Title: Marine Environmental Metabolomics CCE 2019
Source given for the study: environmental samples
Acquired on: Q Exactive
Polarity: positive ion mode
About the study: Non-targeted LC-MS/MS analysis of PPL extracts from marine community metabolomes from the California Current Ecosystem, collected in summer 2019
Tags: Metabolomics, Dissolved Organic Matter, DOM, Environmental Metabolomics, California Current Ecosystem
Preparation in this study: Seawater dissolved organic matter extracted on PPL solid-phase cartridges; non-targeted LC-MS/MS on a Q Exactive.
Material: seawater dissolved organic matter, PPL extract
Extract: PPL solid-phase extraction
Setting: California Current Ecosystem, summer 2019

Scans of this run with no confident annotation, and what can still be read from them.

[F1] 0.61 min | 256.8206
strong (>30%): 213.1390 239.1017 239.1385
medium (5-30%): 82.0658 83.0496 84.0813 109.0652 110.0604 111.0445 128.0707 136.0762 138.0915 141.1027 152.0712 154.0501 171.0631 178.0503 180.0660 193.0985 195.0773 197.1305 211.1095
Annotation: Likely inorganic or metal-containing ion. A better scan would help confirm this.

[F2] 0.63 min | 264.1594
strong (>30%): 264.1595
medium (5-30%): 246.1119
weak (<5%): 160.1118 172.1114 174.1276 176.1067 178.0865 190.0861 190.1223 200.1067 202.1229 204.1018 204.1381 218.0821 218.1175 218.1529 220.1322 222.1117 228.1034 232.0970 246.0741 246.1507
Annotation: Best ion formula, uncertain: C15H22NO3+. A better scan would help confirm this.

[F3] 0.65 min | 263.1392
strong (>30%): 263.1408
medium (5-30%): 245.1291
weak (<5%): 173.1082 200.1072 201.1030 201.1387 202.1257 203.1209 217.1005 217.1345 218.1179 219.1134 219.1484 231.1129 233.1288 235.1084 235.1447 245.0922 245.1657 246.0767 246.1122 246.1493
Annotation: Best ion formula, uncertain: C14H19N2O3+.
Annotated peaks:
- m/z 200.1072 C13H14NO+ loss of CH5NO2
- m/z 201.1030 C12H13N2O+ loss of C2H6O2
- m/z 201.1387 C13H17N2+ loss of CH2O3
- m/z 217.1345 C13H17N2O+ loss of CH2O2
- m/z 218.1179 C13H16NO2+ loss of CH3NO
- m/z 219.1134 C12H15N2O2+ loss of C2H4O
- m/z 231.1129 C13H15N2O2+ loss of CH4O
- m/z 233.1288 C13H17N2O2+ loss of CH2O
- m/z 235.1084 C12H15N2O3+ loss of C2H4
- m/z 235.1447 C13H19N2O2+ loss of CO
- m/z 245.1291 C14H17N2O2+ loss of H2O
- m/z 246.1122 C14H16NO3+ loss of NH3
- m/z 263.1408 precursor

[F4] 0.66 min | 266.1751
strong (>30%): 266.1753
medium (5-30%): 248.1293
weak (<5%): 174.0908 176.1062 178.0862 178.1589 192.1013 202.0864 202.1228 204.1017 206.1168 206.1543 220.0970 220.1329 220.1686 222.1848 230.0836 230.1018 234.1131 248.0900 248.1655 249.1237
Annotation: The ion is C15H24NO3+.

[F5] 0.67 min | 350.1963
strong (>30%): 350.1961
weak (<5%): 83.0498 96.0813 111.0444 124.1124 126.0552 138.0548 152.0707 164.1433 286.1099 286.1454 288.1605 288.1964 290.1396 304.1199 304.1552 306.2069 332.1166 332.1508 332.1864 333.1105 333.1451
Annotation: Likely metal adduct ion.

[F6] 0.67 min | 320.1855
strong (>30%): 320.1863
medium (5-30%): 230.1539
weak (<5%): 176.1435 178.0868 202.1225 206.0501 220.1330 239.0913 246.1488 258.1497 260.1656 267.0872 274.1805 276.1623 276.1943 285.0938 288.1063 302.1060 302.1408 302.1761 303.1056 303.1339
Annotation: Best ion formula, uncertain: C18H26NO4+.
Annotated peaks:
- m/z 176.1435 C12H18N+
- m/z 178.0868 C10H12NO2+
- m/z 202.1225 C13H16NO+
- m/z 220.1330 C13H18NO2+
- m/z 230.1539 C15H20NO+ loss of C3H6O3
- m/z 246.1488 C15H20NO2+ loss of C3H6O2
- m/z 258.1497 C16H20NO2+ loss of C2H6O2
- m/z 260.1656 C16H22NO2+ loss of C2H4O2
- m/z 274.1805 C17H24NO2+ loss of CH2O2
- m/z 302.1761 C18H24NO3+ loss of H2O
- m/z 320.1863 precursor

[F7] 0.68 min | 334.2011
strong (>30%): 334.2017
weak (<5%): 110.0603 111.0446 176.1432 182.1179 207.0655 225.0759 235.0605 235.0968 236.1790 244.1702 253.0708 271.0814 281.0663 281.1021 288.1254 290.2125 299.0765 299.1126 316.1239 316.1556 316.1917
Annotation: Best ion formula, uncertain: C19H28NO4+.

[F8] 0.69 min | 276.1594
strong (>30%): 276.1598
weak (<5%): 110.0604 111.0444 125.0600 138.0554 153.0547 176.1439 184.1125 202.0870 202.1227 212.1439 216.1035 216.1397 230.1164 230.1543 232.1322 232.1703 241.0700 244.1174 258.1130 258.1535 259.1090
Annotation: Likely formula C16H21NO3 ([M+H]+, ion C16H22NO3+).
Annotated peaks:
- m/z 110.0604 C6H8NO+
- m/z 111.0444 C6H7O2+
- m/z 125.0600 C7H9O2+
- m/z 138.0554 C7H8NO2+
- m/z 153.0547 C8H9O3+
- m/z 176.1439 C12H18N+
- m/z 184.1125 C13H14N+ loss of C3H8O3
- m/z 202.0870 C12H12NO2+ loss of C4H10O
- m/z 202.1227 C13H16NO+ loss of C3H6O2
- m/z 212.1439 C15H18N+ loss of CH2O2 + H2O
- m/z 216.1397 C14H18NO+ loss of C2H4O2
- m/z 230.1543 C15H20NO+ loss of CH2O2
- m/z 232.1703 C15H22NO+ loss of CO2
- m/z 276.1598 precursor
Candidates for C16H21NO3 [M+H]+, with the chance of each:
- Annotine, CC12CC34C5CCCN3CC=CC4(O)C1CC5OC2=O 0.19
- CC1CC=CC(=O)C1C(O)C1=CCCN2C(=O)CCC12 0.04
- not listed 0.77

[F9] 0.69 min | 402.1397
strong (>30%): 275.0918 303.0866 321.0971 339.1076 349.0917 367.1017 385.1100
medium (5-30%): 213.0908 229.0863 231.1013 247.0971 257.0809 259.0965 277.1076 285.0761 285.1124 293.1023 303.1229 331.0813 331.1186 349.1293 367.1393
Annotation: Likely formula C17H20O10 ([M+NH4]+, ion C17H24NO10+).
Annotated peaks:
- m/z 213.0908 C14H13O2+
- m/z 229.0863 C14H13O3+
- m/z 231.1013 C14H15O3+
- m/z 247.0971 C14H15O4+
- m/z 257.0809 C15H13O4+
- m/z 259.0965 C15H15O4+
- m/z 275.0918 C15H15O5+
- m/z 277.1076 C15H17O5+
- m/z 285.0761 C16H13O5+
- m/z 293.1023 C15H17O6+
- m/z 303.0866 C16H15O6+ loss of CH9NO4
- m/z 321.0971 C16H17O7+ loss of CH7NO3
- m/z 331.0813 C17H15O7+ loss of H9NO3
- m/z 339.1076 C16H19O8+ loss of CH5NO2
- m/z 349.0917 C17H17O8+ loss of 2 H2O + NH3

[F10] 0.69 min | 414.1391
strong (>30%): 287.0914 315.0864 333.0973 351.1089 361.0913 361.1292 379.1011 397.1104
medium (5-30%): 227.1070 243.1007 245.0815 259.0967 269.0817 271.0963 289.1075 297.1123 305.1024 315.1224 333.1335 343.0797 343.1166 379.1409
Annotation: Likely formula C18H20O10 ([M+NH4]+, ion C18H24NO10+).

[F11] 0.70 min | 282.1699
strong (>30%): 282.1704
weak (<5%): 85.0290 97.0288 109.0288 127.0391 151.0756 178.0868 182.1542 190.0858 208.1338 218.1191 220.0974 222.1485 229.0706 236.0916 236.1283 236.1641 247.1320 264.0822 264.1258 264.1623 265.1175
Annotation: The ion is C15H24NO4+.
Annotated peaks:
- m/z 85.0290 C4H5O2+
- m/z 97.0288 C5H5O2+
- m/z 109.0288 C6H5O2+
- m/z 127.0391 C6H7O3+
- m/z 151.0756 C9H11O2+
- m/z 178.0868 C10H12NO2+
- m/z 182.1542 C11H20NO+
- m/z 208.1338 C12H18NO2+ loss of C3H6O2
- m/z 218.1191 C13H16NO2+ loss of C2H8O2
- m/z 220.0974 C12H14NO3+ loss of C3H10O
- m/z 222.1485 C13H20NO2+ loss of C2H4O2
- m/z 236.1283 C13H18NO3+ loss of C2H6O
- m/z 282.1704 precursor

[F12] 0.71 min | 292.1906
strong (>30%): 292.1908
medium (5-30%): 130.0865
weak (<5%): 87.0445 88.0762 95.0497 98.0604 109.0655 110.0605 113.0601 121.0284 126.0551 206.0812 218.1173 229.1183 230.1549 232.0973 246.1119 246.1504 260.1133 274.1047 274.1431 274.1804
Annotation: Likely formula C17H25NO3 ([M+H]+, ion C17H26NO3+).
Annotated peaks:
- m/z 87.0445 C4H7O2+
- m/z 88.0762 C4H10NO+
- m/z 95.0497 C6H7O+
- m/z 98.0604 C5H8NO+
- m/z 109.0655 C7H9O+
- m/z 110.0605 C6H8NO+
- m/z 113.0601 C6H9O2+
- m/z 121.0284 C7H5O2+
- m/z 126.0551 C6H8NO2+
- m/z 130.0865 C6H12NO2+
- m/z 206.0812 C11H12NO3+ loss of C6H14
- m/z 218.1173 C13H16NO2+ loss of C4H10O
- m/z 230.1549 C15H20NO+ loss of C2H6O2
- m/z 246.1504 C15H20NO2+ loss of C2H6O
- m/z 274.1804 C17H24NO2+ loss of H2O
- m/z 292.1908 precursor

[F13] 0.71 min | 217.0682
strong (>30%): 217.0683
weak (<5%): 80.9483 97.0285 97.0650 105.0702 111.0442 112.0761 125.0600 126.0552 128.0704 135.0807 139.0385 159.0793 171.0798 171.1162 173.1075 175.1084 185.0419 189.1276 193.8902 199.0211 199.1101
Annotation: Best ion formula, uncertain: C7H14NaO6+. A better scan would help confirm this.

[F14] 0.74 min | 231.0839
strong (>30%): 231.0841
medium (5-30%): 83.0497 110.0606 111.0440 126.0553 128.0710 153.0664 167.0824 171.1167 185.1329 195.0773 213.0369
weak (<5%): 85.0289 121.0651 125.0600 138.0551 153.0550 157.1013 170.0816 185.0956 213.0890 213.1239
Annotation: Likely formula C8H16O6 ([M+Na]+, ion C8H16NaO6+).

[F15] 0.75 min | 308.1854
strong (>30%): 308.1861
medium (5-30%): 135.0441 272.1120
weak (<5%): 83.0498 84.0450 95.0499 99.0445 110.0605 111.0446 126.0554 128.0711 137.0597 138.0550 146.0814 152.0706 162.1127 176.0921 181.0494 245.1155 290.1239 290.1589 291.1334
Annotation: Best ion formula, uncertain: C17H26NO4+.
Annotated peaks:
- m/z 83.0498 C5H7O+
- m/z 84.0450 C4H6NO+
- m/z 95.0499 C6H7O+
- m/z 99.0445 C5H7O2+
- m/z 110.0605 C6H8NO+
- m/z 111.0446 C6H7O2+
- m/z 126.0554 C6H8NO2+
- m/z 128.0711 C6H10NO2+
- m/z 135.0441 C8H7O2+
- m/z 137.0597 C8H9O2+
- m/z 138.0550 C7H8NO2+
- m/z 146.0814 C6H12NO3+
- m/z 152.0706 C8H10NO2+
- m/z 162.1127 C7H16NO3+
- m/z 176.0921 C7H14NO4+
- m/z 181.0494 C9H9O4+
- m/z 308.1861 precursor
Candidates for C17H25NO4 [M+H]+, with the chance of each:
- CCCCCC=CCNC(Cc1ccc(O)c(O)c1)C(=O)O (in silico) 0.19
- not listed 0.81

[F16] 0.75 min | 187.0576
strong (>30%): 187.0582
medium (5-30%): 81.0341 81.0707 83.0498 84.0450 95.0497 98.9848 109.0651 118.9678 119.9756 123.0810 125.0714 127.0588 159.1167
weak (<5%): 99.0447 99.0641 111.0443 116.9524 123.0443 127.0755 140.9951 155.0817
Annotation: Likely formula C6H12O5 ([M+Na]+, ion C6H12NaO5+).

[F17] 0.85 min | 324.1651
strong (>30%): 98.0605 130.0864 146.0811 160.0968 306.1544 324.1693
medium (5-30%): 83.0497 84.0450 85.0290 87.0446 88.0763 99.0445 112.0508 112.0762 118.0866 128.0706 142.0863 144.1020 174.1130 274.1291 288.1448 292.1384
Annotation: Mass differences fit H2O to 306.1544, 2 H2O to 288.1448, C6H12O6 to 144.1020. Small ions: 174.1130 C8H16NO3+, 160.0968 C7H14NO3+, 146.0811 C6H12NO3+, 144.1020 C7H14NO2+, 142.0863 C7H12NO2+, 130.0864 C6H12NO2+, 128.0706 C6H10NO2+, 118.0866 C5H12NO2+, 112.0762 C6H10NO+, 112.0508 C4H6N3O+, 99.0445 C5H7O2+, 98.0605 C5H8NO+, 88.0763 C4H10NO+, 87.0446 C4H7O2+, 85.0290 C4H5O2+, 84.0450 C4H6NO+, 83.0497 C5H7O+.

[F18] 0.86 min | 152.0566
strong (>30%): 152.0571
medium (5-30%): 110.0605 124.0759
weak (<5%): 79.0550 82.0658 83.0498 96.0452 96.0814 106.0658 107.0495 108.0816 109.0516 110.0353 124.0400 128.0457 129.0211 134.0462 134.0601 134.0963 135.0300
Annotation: The ion is C5H6N5O+.

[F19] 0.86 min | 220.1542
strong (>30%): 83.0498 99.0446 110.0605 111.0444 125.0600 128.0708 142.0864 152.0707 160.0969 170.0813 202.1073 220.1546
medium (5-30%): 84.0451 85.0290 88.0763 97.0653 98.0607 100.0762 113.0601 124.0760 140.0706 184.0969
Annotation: Likely formula C10H21NO4 ([M+H]+, ion C10H22NO4+).
Annotated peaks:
- m/z 83.0498 C5H7O+
- m/z 84.0451 C4H6NO+
- m/z 85.0290 C4H5O2+
- m/z 88.0763 C4H10NO+
- m/z 97.0653 C6H9O+
- m/z 98.0607 C5H8NO+
- m/z 99.0446 C5H7O2+
- m/z 100.0762 C5H10NO+
- m/z 110.0605 C6H8NO+
- m/z 111.0444 C6H7O2+
- m/z 113.0601 C6H9O2+
- m/z 124.0760 C7H10NO+ loss of C3H12O3
- m/z 125.0600 C7H9O2+ loss of C3H13NO2
- m/z 140.0706 C7H10NO2+ loss of C3H12O2
- m/z 142.0864 C7H12NO2+ loss of C3H10O2
- m/z 160.0969 C7H14NO3+ loss of C3H8O
- m/z 220.1546 precursor

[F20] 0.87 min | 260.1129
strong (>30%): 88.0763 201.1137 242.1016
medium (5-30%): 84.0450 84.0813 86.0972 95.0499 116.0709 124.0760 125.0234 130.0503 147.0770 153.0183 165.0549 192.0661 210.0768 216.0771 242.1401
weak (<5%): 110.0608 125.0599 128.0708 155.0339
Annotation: Best ion formula, uncertain: C11H18NO6+.
Annotated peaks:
- m/z 84.0450 C4H6NO+
- m/z 84.0813 C5H10N+
- m/z 86.0972 C5H12N+
- m/z 88.0763 C4H10NO+
- m/z 95.0499 C6H7O+
- m/z 110.0608 C6H8NO+
- m/z 116.0709 C5H10NO2+
- m/z 124.0760 C7H10NO+
- m/z 125.0234 C6H5O3+
- m/z 125.0599 C7H9O2+
- m/z 128.0708 C6H10NO2+
- m/z 130.0503 C5H8NO3+
- m/z 155.0339 C7H7O4+
- m/z 165.0549 C9H9O3+ loss of C2H9NO3
- m/z 192.0661 C10H10NO3+ loss of CH8O3
- m/z 210.0768 C10H12NO4+ loss of CH6O2

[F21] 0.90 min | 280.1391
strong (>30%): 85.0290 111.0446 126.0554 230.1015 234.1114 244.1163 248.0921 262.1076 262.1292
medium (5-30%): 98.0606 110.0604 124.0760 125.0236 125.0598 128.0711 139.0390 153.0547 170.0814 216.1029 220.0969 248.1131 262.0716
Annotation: Best ion formula, uncertain: C11H22NO7+.
Annotated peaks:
- m/z 85.0290 C4H5O2+
- m/z 98.0606 C5H8NO+
- m/z 110.0604 C6H8NO+
- m/z 111.0446 C6H7O2+
- m/z 124.0760 C7H10NO+
- m/z 125.0236 C6H5O3+
- m/z 125.0598 C7H9O2+
- m/z 126.0554 C6H8NO2+
- m/z 128.0711 C6H10NO2+
- m/z 139.0390 C7H7O3+
- m/z 153.0547 C8H9O3+
- m/z 170.0814 C8H12NO3+
- m/z 248.1131 C10H18NO6+ loss of CH4O
- m/z 262.1292 C11H20NO6+ loss of H2O

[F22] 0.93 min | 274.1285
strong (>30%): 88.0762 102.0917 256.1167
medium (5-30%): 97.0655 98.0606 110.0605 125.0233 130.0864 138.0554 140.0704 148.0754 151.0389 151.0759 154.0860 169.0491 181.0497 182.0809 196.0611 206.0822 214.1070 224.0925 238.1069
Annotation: Likely formula C12H19NO6 ([M+H]+, ion C12H20NO6+).
Annotated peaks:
- m/z 88.0762 C4H10NO+
- m/z 97.0655 C6H9O+
- m/z 98.0606 C5H8NO+
- m/z 102.0917 C5H12NO+
- m/z 110.0605 C6H8NO+
- m/z 125.0233 C6H5O3+
- m/z 130.0864 C6H12NO2+
- m/z 138.0554 C7H8NO2+
- m/z 140.0704 C7H10NO2+
- m/z 148.0754 C9H10NO+
- m/z 151.0759 C9H11O2+
- m/z 154.0860 C8H12NO2+
- m/z 169.0491 C8H9O4+
- m/z 181.0497 C9H9O4+ loss of C3H11NO2
- m/z 182.0809 C9H12NO3+ loss of C3H8O3
- m/z 196.0611 C9H10NO4+ loss of C3H10O2
- m/z 206.0822 C11H12NO3+ loss of CH8O3
- m/z 214.1070 C10H16NO4+ loss of C2H4O2
- m/z 224.0925 C11H14NO4+ loss of CH6O2
